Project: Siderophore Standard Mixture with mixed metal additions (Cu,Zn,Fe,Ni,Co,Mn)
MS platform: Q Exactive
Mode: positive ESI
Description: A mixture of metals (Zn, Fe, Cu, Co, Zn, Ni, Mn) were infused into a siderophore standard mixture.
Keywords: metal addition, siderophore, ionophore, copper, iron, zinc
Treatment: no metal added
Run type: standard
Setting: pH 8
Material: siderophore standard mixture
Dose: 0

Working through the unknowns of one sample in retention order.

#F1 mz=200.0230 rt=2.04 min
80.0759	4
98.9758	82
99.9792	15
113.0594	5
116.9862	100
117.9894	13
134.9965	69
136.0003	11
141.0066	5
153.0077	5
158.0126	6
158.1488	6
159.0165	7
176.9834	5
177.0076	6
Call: Likely inorganic or metal-containing ion. (p = 0.80)

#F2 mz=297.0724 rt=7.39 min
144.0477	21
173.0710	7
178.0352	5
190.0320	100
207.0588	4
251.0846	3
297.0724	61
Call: [M+H]+ of C13H16N2O2S2, probably OCC1CSC(C2CSC(c3ccccc3O)=N2)N1. Class: Phenols. (p = 0.78).
Candidates for C13H16N2O2S2 [M+H]+, with the chance of each: 0.78 OCC1CSC(C2CSC(c3ccccc3O)=N2)N1; 0.22 not listed

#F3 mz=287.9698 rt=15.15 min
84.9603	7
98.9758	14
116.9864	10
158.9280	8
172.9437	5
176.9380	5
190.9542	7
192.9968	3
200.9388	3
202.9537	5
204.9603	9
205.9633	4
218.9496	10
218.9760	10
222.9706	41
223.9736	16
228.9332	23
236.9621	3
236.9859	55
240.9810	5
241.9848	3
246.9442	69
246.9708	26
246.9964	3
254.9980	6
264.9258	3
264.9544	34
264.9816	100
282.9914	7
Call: Likely inorganic or metal-containing ion. (p = 0.65)

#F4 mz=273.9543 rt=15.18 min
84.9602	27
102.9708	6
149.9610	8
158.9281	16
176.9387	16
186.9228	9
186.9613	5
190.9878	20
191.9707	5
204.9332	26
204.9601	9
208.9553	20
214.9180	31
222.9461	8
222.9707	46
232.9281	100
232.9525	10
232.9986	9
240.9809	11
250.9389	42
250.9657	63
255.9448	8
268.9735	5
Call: Likely inorganic or metal-containing ion. (p = 0.65)

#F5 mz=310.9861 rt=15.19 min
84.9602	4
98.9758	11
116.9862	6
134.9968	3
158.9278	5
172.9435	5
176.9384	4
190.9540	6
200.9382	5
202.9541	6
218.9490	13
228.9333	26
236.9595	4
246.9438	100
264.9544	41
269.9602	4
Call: Likely inorganic or metal-containing ion. (p = 0.80)

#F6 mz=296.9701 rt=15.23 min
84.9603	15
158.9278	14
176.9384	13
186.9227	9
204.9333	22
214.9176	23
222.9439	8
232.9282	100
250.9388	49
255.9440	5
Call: Likely inorganic or metal-containing ion. (p = 0.80)
